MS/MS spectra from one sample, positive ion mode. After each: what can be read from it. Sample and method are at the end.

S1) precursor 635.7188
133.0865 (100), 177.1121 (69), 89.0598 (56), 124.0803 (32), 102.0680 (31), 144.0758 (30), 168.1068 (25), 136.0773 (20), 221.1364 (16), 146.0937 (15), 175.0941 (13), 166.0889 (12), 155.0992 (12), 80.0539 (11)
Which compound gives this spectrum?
Low-mass fragments fit 136.0773 C8H10NO+, 89.0598 C4H9O2+. Often a marker: 136.0773 (tyrosine immonium), 89.0598 (polyethylene glycol unit); isomers are possible. Formula: undetermined. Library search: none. Observed at 5.2 min.

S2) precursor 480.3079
339.2891 (100, C21H39O3+), 340.2934 (28), 121.1039 (20), 308.2997 (16), 83.0871 (12, C6H11+), 107.0876 (7), 184.0751 (7), 265.2496 (5), 300.8930 (5)
What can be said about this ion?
Ion formula C23H47NO7P+; adduct and structure open. Likely class: Glycerophospholipids. A better scan would help confirm this. Observed at 6.0 min.

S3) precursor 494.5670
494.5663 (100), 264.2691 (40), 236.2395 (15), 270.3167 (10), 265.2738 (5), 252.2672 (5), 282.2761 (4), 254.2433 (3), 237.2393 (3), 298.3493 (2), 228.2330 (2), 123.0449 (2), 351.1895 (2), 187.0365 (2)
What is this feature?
Tentative composition C34H72N+. Observed at 10.1 min.

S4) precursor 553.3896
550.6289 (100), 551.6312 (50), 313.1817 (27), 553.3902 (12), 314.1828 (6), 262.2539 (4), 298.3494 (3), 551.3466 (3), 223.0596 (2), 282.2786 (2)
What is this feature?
Tentative composition C30H58NaO5S+. Some main peaks are unassigned, so the spectrum may be mixed. Observed at 10.0 min.

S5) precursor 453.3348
187.0374 (100, C9H8NaO3+), 188.0414 (15), 205.0457 (4), 184.8885 (4), 295.1501 (4), 451.2676 (4)
What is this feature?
Tentative composition C28H46NaO3+. Observed at 10.0 min.
Structure candidates for C28H46O3 [M+Na]+, most likely first: Cc1c(O)cc2c(c1C=O)OC(C)(CCCC(C)CCCC(C)CCCC(C)C)CC2: 0.11 | Cc1cc(O)c(C=O)c2c1OC(C)(CCCC(C)CCCC(C)CCCC(C)C)CC2: 0.10 | CC(=O)c1c(O)ccc2c1OC(C)(CCCC(C)CCCC(C)CCCC(C)C)CC2: 0.06 | CC(=O)c1cc2c(cc1O)OC(C)(CCCC(C)CCCC(C)CCCC(C)C)CC2: 0.04 | none of these: 0.69

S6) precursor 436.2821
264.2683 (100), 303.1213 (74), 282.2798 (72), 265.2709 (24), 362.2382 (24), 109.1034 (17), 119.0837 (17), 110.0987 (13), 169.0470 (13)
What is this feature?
Tentative composition C21H43NO6P+. Observed at 6.3 min.

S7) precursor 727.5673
668.4982 (100, C36H72NNaO6P+ (loss of C3H9N)), 184.0743 (85), 544.5071 (76), 363.2897 (71), 339.2889 (55), 727.5707 (53, C39H81N2NaO6P+ (precursor)), 669.5023 (44), 545.5106 (32), 146.9821 (29, C2H5NaO4P+), 337.2744 (25), 364.2937 (19), 589.5521 (15), 390.2777 (14), 340.2936 (13)
Best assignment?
Ion C39H81N2NaO6P+, likely [M+Na]+ of C39H81N2O6P; structure open. A better scan would help confirm this. Observed at 8.7 min.

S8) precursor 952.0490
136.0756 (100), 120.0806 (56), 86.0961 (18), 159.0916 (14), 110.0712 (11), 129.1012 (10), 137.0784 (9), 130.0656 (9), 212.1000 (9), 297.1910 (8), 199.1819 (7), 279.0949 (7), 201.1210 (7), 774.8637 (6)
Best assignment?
Low-mass fragments fit 130.0656 C9H8N+, 86.0961 C5H12N+. Often a marker: 86.0961 (leucine or isoleucine immonium); isomers are possible. Formula: undetermined. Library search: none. Observed at 4.9 min.

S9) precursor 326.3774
326.3790 (100, C22H48N+ (precursor)), 186.2223 (26, C12H28N+), 184.2092 (3)
Annotation?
[M]+ of C22H48N; probably Didecyl-dimethylammonium, CCCCCCCCCC[N+](C)(C)CCCCCCCCCC or a near isomer. Likely class: Organonitrogen compounds. A better scan would help confirm this. Observed at 7.2 min.
Structure candidates for C22H48N [M]+, most likely first: Didecyl-dimethylammonium, CCCCCCCCCC[N+](C)(C)CCCCCCCCCC: 0.90 | none of these: 0.10

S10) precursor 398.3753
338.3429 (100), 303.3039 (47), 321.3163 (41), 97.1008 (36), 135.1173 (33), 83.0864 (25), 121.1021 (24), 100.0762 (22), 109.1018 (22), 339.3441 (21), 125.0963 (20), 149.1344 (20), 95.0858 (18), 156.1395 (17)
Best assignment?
Low-mass fragments fit 156.1395 C9H18NO+, 135.1173 C10H15+, 121.1021 C9H13+, 109.1018 C8H13+, 97.1008 C7H13+, 95.0858 C7H11+, 83.0864 C6H11+. Tentative formulas, best first: C23H48N3O2+ (score 0.11, explains 87%). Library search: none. Observed at 9.2 min.

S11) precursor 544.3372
184.0736 (100, C5H15NO4P+), 104.1075 (27, C5H14NO+), 483.2479 (26), 544.3373 (17, C28H51NO7P+ (precursor)), 124.9996 (8, C2H6O4P+), 146.9825 (7), 185.0778 (6), 484.2422 (6), 437.1976 (5), 86.0985 (4), 542.3257 (3), 455.2133 (3), 105.1109 (2), 485.2604 (2)
Identity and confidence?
Likely the lipid LPC 20:4 (C28H50NO7P, [M+H]+). Observed at 6.5 min.

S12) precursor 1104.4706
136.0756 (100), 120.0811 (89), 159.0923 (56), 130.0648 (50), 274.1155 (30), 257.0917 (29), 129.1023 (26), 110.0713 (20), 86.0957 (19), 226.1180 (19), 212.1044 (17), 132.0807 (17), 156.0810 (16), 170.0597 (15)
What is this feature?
Low-mass fragments fit 156.0810 C11H10N+, 120.0811 C8H10N+, 86.0957 C5H12N+. Often a marker: 120.0811 (phenylalanine immonium), 86.0957 (leucine or isoleucine immonium); isomers are possible. Formula: undetermined. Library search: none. Observed at 5.0 min.

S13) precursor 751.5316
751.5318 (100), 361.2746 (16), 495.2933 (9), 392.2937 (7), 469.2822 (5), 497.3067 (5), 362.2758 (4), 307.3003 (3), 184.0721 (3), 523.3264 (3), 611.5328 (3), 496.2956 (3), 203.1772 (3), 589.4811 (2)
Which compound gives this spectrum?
Losses from the precursor: C6H10O5 to 589.4811. Formula: undetermined. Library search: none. Observed at 10.4 min.

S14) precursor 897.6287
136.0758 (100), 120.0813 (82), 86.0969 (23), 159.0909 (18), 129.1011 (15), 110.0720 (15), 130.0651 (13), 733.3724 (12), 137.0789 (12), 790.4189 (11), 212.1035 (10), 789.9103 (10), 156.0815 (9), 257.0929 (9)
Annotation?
Low-mass fragments fit 156.0815 C11H10N+, 120.0813 C8H10N+, 86.0969 C5H12N+. Often a marker: 120.0813 (phenylalanine immonium), 86.0969 (leucine or isoleucine immonium); isomers are possible. Formula: undetermined. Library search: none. Observed at 5.0 min.

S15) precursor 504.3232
375.1724 (100, C21H28O4P+), 319.1103 (36, C17H20O4P+), 431.2343 (28, C25H36O4P+ (loss of C4H11N)), 273.1801 (23), 376.1735 (21), 263.0479 (10), 264.2737 (10), 487.2947 (9, C29H44O4P+ (loss of NH3)), 371.2619 (8), 432.2410 (8), 362.2544 (8), 453.2176 (8), 274.1829 (7), 371.7623 (5)
What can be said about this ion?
[M+NH4]+ of C29H43O4P; best candidate, uncertain: CC(C)(C)c1cc2c(c(C(C)(C)C)c1)OP(=O)(O)Oc1c(cc(C(C)(C)C)cc1C(C)(C)C)C2. Observed at 7.7 min.
Structure candidates for C29H43O4P [M+NH4]+, most likely first: CC(C)(C)c1cc2c(c(C(C)(C)C)c1)OP(=O)(O)Oc1c(cc(C(C)(C)C)cc1C(C)(C)C)C2: 0.57 | none of these: 0.43

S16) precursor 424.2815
252.2690 (100, C17H34N+), 270.2775 (29), 253.2695 (24), 271.2824 (13), 350.2444 (12, C17H37NO4P+ (loss of C3H6O2)), 406.2720 (10, C20H41NO5P+ (loss of H2O)), 69.0709 (5, C5H9+), 155.0122 (5)
What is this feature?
Ion C20H43NO6P+, likely [M+H]+ of C20H42NO6P; structure open. Likely class: Glycerophospholipids. Observed at 6.4 min.

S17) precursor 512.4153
89.0609 (100, C4H9O2+), 133.0862 (91, C6H13O3+), 341.2996 (65), 327.1980 (35), 177.1124 (27, C8H17O4+), 169.1952 (21, C12H25+), 221.1407 (19, C10H21O5+), 339.2918 (17), 449.2458 (17), 71.0828 (17), 85.1021 (16, C6H13+), 362.2513 (16), 110.0760 (14)
Which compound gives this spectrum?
[M+NH4]+ of C26H54O8; a weak lead is Dodecylheptaglycol, CCCCCCCCCCCCOCCOCCOCCOCCOCCOCCOCCO or something close to it. Likely class: Organooxygen compounds. Observed at 7.4 min.
Structure candidates for C26H54O8 [M+NH4]+, most likely first: Dodecylheptaglycol, CCCCCCCCCCCCOCCOCCOCCOCCOCCOCCOCCO: 0.66 | none of these: 0.34

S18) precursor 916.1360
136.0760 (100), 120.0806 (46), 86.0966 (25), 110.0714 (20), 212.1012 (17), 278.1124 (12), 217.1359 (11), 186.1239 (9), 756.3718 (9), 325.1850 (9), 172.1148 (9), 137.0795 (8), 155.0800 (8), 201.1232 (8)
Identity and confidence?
Low-mass fragments fit 86.0966 C5H12N+. Often a marker: 86.0966 (leucine or isoleucine immonium); isomers are possible. Formula: undetermined. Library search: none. Observed at 4.7 min.

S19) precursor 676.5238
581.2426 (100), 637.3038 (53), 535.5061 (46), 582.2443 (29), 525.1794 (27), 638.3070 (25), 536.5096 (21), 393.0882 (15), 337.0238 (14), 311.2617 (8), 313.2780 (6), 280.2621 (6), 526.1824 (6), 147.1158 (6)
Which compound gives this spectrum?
Ion formula C37H75NO7P+; adduct and structure open. A better scan would help confirm this. Some main peaks are unassigned, so the spectrum may be mixed. Observed at 8.2 min.

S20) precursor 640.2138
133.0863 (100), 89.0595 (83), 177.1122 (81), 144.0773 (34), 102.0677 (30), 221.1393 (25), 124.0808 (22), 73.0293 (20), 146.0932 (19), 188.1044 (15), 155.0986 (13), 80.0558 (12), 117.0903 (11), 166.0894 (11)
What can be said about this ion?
Low-mass fragments fit 89.0595 C4H9O2+, 73.0293 C3H5O2+. Often a marker: 89.0595 (polyethylene glycol unit); isomers are possible. Formula: undetermined. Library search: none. Observed at 5.2 min.

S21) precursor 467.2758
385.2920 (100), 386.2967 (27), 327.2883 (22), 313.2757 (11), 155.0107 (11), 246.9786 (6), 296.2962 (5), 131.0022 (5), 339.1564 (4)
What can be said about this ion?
Tentative composition C22H44O8P+. Another ion of the same compound would help confirm this. Observed at 6.8 min.

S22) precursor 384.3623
384.3612 (100, C27H46N+ (precursor)), 292.3002 (94, C20H38N+ (loss of C7H8)), 91.0545 (44, C7H7+), 293.3004 (19), 382.2556 (5), 92.0570 (5), 325.3311 (4), 109.1028 (3), 252.2716 (3), 337.2641 (3), 272.2357 (3)
What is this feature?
Ion C27H46N+, likely [M]+ of C27H46N; structure open. Observed at 7.3 min.
Structure candidates for C27H46N [M]+, most likely first: CCCCCC=CCC=CCCCCCCCC[N+](C)(C)Cc1ccccc1 (in silico): 0.20 | none of these: 0.80

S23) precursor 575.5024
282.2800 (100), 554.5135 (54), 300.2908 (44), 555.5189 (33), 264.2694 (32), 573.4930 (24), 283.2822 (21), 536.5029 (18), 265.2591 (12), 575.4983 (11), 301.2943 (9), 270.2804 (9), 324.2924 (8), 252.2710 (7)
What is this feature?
Ion formula C37H67O4+; adduct and structure open. Another ion of the same compound would help confirm this. Some main peaks are unassigned, so the spectrum may be mixed. Observed at 10.0 min.

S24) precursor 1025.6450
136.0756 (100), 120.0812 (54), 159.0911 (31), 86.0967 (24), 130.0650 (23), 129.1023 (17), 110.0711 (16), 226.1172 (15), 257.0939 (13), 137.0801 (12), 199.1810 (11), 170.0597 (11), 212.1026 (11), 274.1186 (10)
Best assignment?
Low-mass fragments fit 120.0812 C8H10N+, 86.0967 C5H12N+. Often a marker: 120.0812 (phenylalanine immonium), 86.0967 (leucine or isoleucine immonium); isomers are possible. Formula: undetermined. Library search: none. Observed at 4.9 min.

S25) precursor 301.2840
240.2317 (100, C15H30NO+ (loss of C2H7NO)), 241.2348 (20), 183.1732 (11), 95.0846 (3), 110.0694 (3), 136.0763 (3), 242.2455 (3), 91.0564 (2), 96.0886 (2)
What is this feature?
[M+H]+ of C17H36N2O2; probably lauramidopropyl dimethylamine oxide, CCCCCCCCCCCC(=O)NCCC[N+](C)(C)[O-] or a near isomer. Likely class: Fatty Acyls. Observed at 5.4 min.
Structure candidates for C17H36N2O2 [M+H]+, most likely first: lauramidopropyl dimethylamine oxide, CCCCCCCCCCCC(=O)NCCC[N+](C)(C)[O-]: 0.76 | none of these: 0.24

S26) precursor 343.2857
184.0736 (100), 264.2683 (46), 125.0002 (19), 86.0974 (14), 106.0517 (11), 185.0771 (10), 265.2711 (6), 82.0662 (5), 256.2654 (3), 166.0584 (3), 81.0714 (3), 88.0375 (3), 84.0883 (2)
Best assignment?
Low-mass fragments fit 86.0974 C5H12N+, 82.0662 C5H8N+. Tentative formulas, best first: C21H35N4+ (score 0.26, explains 62%). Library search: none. Observed at 7.2 min.

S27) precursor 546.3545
184.0744 (100, C5H15NO4P+), 339.2906 (34, C21H39O3+), 146.9831 (27), 104.1069 (25, C5H14NO+), 546.3526 (23, C28H53NO7P+ (precursor)), 485.2631 (22), 86.0970 (14, C5H12N+), 544.3331 (11), 528.3456 (11, C28H51NO6P+ (loss of H2O)), 459.2529 (10, C23H40O7P+ (loss of C5H13N)), 135.1184 (6, C10H15+), 340.2851 (6, C20H38NO3+), 124.9988 (5), 138.0544 (5, C7H8NO2+)
Annotation?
Ion C28H53NO7P+, likely [M+H]+ of C28H52NO7P; structure open. Likely class: Glycerophospholipids. Observed at 6.7 min.

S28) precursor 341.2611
341.2614 (100, C19H37N2OS+ (precursor)), 323.2509 (45, C19H35N2S+ (loss of H2O)), 324.2551 (10), 297.2361 (6, C17H33N2S+ (loss of C2H4O)), 140.0410 (5), 325.2539 (2), 184.0730 (2), 296.2352 (2), 125.0005 (2), 141.0450 (2), 298.2411 (2), 142.9386 (1), 153.0486 (1), 264.2697 (1)
Identity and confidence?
Tentative composition C19H37N2OS+. Observed at 6.8 min.

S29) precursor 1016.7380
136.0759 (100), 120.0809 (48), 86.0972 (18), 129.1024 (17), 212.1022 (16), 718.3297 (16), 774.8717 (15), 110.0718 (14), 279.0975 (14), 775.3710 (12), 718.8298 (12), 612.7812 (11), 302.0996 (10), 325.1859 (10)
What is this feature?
Low-mass fragments fit 120.0809 C8H10N+, 86.0972 C5H12N+. Often a marker: 120.0809 (phenylalanine immonium), 86.0972 (leucine or isoleucine immonium); isomers are possible. Formula: undetermined. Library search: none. Observed at 4.7 min.

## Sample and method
Organism or sample type: Homo sapiens
Mass spectrometer: maXis
Extract: methanol
Material: saliva
Time: time point 7
Study: SEED - Saliva Metabolomics
